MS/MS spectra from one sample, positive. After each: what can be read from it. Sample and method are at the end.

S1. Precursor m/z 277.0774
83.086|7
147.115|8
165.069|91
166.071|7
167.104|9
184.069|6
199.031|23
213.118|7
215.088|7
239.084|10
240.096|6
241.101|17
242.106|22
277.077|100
Ion formula probably C19H14Cl+. Confidence 0.89. tR 271 s.
Fragment ions: 165.069 C13H9+ | 199.031 C13H8Cl+ | 241.101 C19H13+ | 277.077 C19H14Cl+ (precursor)
Ranked candidates for C19H15ClO [M+H-H2O]+: (2-Chlorophenyl)diphenylmethanol, OC(c1ccccc1)(c1ccccc1)c1ccccc1Cl: 30% | not listed: 70%

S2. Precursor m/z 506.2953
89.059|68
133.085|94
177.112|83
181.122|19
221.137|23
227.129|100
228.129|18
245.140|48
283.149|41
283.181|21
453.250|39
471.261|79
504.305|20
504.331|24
Ion formula probably C24H44NO10+. Confidence 0.59. tR 275 s.
Fragment ions: 89.059 C4H9O2+ | 133.085 C6H13O3+ | 177.112 C8H17O4+ | 181.122 C11H17O2+ | 221.137 C10H21O5+ | 227.129 C12H19O4+ | 245.140 C12H21O5+ | 453.250 C24H37O8+ | 471.261 C24H39O9+
Ranked candidates for C24H43NO10 [M+H]+: O=C(O)CCOCCOCCOCCOCCOCCOCCNC(=O)OC1CCC=CCCC1: 14% | Nc1ccc(OCCOCCOCCOCCOCCOCCOCCOCCOCCO)cc1: 4% | not listed: 82%

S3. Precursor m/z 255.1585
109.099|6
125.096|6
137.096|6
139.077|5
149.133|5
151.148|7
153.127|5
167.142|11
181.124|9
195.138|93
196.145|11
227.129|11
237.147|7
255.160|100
C14H23O4+; most likely C14H22O4 as [M+H]+. No structure assigned. Confidence 0.79. tR 276 s.
Fragment ions: 125.096 C8H13O+ | 137.096 C9H13O+ | 149.133 C11H17+ | 151.148 C11H19+ | 153.127 C10H17O+ | 195.138 C12H19O2+ | 227.129 C12H19O4+ | 237.147 C14H21O3+ | 255.160 C14H23O4+ (precursor)

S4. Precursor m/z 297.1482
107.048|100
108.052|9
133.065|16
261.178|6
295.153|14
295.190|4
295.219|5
C19H21O3+; most likely C19H20O3 as [M+H]+. No structure assigned. Confidence 0.83. tR 276 s.
Fragment ions: 107.048 C7H7O+ | 133.065 C9H9O+
Ranked candidates for C19H20O3 [M+H]+: Platyphyllenone, O=C(C=CCCc1ccc(O)cc1)CCc1ccc(O)cc1: 18% | not listed: 82%

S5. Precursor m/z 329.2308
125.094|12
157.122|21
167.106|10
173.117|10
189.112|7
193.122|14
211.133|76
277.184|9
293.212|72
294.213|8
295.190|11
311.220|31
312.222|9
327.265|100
The ion is C18H33O5+. Confidence 0.93. tR 277 s.
Fragment ions: 157.122 C9H17O2+ | 167.106 C10H15O2+ | 173.117 C9H17O3+ | 189.112 C9H17O4+ | 211.133 C12H19O3+ | 293.212 C18H29O3+ | 295.190 C17H27O4+ | 311.220 C18H31O4+

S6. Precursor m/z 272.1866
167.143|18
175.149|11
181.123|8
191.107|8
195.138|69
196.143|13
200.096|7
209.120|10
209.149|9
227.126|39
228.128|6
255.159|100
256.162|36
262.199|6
Ion formula probably C14H26NO4+. This ion alone may not settle the call. Confidence 0.74. tR 279 s.
Fragment ions: 167.143 C11H19O+ | 175.149 C13H19+ | 181.123 C11H17O2+ | 191.107 C12H15O2+ | 195.138 C12H19O2+ | 255.159 C14H23O4+

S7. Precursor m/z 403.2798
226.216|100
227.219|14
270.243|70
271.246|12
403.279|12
Ion formula probably C20H39N2O6+. Confidence 0.67. tR 279 s.
Fragment ions: 226.216 C14H28NO+ | 270.243 C16H32NO2+ | 403.279 C20H39N2O6+ (precursor)
Ranked candidates for C20H38N2O6 [M+H]+: CCCCCCCCCCCC(=O)N(CCO)CCN(CC(=O)O)CC(=O)O: 28% | CCCCCCCCCCCC(=O)NCCN(CCOCC(=O)O)CC(=O)O: 10% | not listed: 62%

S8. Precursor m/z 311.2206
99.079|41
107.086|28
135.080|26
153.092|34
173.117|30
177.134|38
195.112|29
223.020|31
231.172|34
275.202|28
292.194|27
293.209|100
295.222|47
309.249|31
Losses from the precursor: H2O to 293.209. Fragments with one fitting formula: 107.086 C8H11+. No formula scored well. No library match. tR 282 s.

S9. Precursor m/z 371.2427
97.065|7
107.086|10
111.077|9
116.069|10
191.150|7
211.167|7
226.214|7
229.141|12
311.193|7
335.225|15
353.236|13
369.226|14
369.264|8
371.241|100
Ion formula probably C20H35O6+. tR 282 s.

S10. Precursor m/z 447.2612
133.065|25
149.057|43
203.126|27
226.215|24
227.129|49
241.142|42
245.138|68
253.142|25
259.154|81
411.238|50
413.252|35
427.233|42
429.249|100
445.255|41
Ion formula probably C22H39O9+. tR 284 s.
Fragment ions: 133.065 C9H9O+ | 203.126 C10H19O4+ | 227.129 C12H19O4+ | 241.142 C13H21O4+ | 245.138 C12H21O5+ | 253.142 C14H21O4+ | 259.154 C13H23O5+ | 411.238 C22H35O7+ | 429.249 C22H37O8+

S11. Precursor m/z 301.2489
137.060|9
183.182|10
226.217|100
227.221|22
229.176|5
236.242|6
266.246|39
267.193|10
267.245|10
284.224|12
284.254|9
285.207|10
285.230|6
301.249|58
Ion formula probably C16H33N2O3+. Confidence 0.59. tR 285 s.
Fragment ions: 137.060 C8H9O2+ | 226.217 C14H28NO+ | 301.249 C16H33N2O3+ (precursor)

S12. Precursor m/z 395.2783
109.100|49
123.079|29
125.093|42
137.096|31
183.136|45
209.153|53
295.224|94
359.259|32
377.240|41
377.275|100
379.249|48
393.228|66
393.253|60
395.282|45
Ion formula probably C23H39O5+. Much of the strong signal is not assigned to this ion. tR 286 s.

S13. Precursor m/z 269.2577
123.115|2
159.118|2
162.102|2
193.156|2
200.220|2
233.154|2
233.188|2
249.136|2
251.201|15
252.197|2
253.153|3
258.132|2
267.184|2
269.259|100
No formula scored well. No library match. tR 286 s.

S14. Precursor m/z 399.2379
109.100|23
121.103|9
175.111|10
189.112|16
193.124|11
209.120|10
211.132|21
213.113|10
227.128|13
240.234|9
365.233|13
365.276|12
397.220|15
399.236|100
Ion formula probably C21H35O7+. tR 290 s.

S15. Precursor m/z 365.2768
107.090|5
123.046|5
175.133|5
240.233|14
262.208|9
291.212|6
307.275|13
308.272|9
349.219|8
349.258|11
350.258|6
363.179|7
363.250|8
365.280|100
Lauramidopropyl betaine, CCCCCCCCCCCC(=O)NCCC[N+](C)(C)CC(=O)[O-] or a close isomer (C19H38N2O3, [M+Na]+). tR 290 s.

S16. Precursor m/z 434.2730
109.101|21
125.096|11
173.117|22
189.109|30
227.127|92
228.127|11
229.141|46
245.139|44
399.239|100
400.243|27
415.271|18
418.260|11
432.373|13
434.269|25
Ion formula probably C21H40NO8+. tR 291 s.
Fragment ions: 109.101 C8H13+ | 125.096 C8H13O+ | 173.117 C9H17O3+ | 227.127 C12H19O4+ | 245.139 C12H21O5+ | 399.239 C21H35O7+

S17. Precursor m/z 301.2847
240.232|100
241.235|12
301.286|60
[M+H]+ of C17H36N2O2; probably lauramidopropyl dimethylamine oxide, CCCCCCCCCCCC(=O)NCCC[N+](C)(C)[O-] or a near isomer. Confidence 0.76. tR 294 s.
Fragment ions: 240.232 C15H30NO+ | 301.286 C17H37N2O2+ (precursor)
Ranked candidates for C17H36N2O2 [M+H]+: lauramidopropyl dimethylamine oxide, CCCCCCCCCCCC(=O)NCCC[N+](C)(C)[O-]: 76% | not listed: 24%

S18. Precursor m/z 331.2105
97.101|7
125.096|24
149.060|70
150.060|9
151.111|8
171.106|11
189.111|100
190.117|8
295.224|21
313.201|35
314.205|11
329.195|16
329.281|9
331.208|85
Losses from the precursor: H2O to 313.201. Candidate ion formulas, none certain: C17H31O6+ (score 0.94, explains 57%). Top candidate: [M+H]+ of C17H30O6. If C17H31O6+: peaks explained: 313.201 C17H29O5+, 189.111 C9H17O4+, 151.111 C10H15O+, 149.060 C9H9O2+, 125.096 C8H13O+, 97.101 C7H13+. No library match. tR 295 s.

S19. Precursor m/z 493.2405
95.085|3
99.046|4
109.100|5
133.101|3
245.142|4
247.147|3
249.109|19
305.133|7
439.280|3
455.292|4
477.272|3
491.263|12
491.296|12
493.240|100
Fragments with one fitting formula: 133.101 C10H13+. No formula scored well. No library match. tR 296 s.

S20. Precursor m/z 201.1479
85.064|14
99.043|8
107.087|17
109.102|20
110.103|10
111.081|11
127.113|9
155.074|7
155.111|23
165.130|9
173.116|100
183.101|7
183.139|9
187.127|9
C11H21O3+; most likely C11H20O3 as [M+H]+. No structure assigned. This scan alone may not settle the call. Confidence 0.92. tR 296 s.
Fragment ions: 85.064 C5H9O+ | 99.043 C5H7O2+ | 109.102 C8H13+ | 111.081 C7H11O+ | 127.113 C8H15O+ | 173.116 C9H17O3+ | 183.139 C11H19O2+

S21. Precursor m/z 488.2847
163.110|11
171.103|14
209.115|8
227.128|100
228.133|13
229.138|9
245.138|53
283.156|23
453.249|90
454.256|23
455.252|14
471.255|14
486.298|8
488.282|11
Ion formula probably C24H42NO9+. Confidence 0.65. tR 297 s.
Fragment ions: 163.110 C11H15O+ | 171.103 C9H15O3+ | 227.128 C12H19O4+ | 245.138 C12H21O5+ | 453.249 C24H37O8+ | 454.256 C24H38O8+• | 471.255 C24H39O9+ | 488.282 C24H42NO9+ (precursor)

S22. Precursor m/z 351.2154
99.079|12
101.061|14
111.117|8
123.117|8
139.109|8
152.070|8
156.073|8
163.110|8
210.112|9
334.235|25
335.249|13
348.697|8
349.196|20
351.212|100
Fragments with one fitting formula: 123.117 C9H15+, 111.117 C8H15+. No formula scored well. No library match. tR 297 s.

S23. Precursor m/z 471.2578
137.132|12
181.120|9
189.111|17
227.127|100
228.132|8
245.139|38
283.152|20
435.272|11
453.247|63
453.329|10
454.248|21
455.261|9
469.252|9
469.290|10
Ion formula probably C24H39O9+. Confidence 0.61. tR 298 s.
Fragment ions: 137.132 C10H17+ | 189.111 C9H17O4+ | 227.127 C12H19O4+ | 245.139 C12H21O5+ | 283.152 C15H23O5+ | 453.247 C24H37O8+

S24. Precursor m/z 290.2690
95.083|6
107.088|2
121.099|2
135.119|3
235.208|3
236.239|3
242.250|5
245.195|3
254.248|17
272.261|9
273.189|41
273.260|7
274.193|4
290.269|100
Ion formula probably C16H36NO3+. This scan alone may not settle the call. tR 299 s.

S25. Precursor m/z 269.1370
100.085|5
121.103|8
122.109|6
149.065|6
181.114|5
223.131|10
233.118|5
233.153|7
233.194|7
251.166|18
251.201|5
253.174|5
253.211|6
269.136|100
Ion formula probably C12H22NaO5+. This ion alone may not settle the call. tR 299 s.

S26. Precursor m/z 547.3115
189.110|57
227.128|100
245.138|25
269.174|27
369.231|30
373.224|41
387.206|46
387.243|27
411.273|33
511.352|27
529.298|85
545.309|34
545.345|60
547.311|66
Losses from the precursor: H2O to 529.298. No formula scored well. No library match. tR 300 s.

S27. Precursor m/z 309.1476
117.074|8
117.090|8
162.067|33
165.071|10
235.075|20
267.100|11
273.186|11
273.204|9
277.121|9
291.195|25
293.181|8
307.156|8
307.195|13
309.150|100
Ion formula probably C20H21O3+. tR 301 s.

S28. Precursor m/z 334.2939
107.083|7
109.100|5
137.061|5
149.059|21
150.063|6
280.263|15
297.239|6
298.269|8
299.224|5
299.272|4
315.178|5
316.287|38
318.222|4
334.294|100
Ion formula probably C18H40NO4+. tR 303 s.

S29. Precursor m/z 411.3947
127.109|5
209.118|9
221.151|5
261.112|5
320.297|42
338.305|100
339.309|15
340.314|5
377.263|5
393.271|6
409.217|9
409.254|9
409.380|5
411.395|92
Ion formula probably C25H51N2O2+. Confidence 0.58. tR 304 s.
Fragment ions: 338.305 C21H40NO2+ | 411.395 C25H51N2O2+ (precursor)
Ranked candidates: CCCCCCC(O)CC=CCCCCCCCC(=O)NCCC[N+](C)(C)CC as [M]+: 10% | CCCCNC(=O)C(CC(O)C(CC1CCCCC1)NCCCC(C)C)C(C)C as [M+H]+: 3% | not listed: 87%

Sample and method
Source given for the study: Homo sapiens
MS platform: maXis
Preparation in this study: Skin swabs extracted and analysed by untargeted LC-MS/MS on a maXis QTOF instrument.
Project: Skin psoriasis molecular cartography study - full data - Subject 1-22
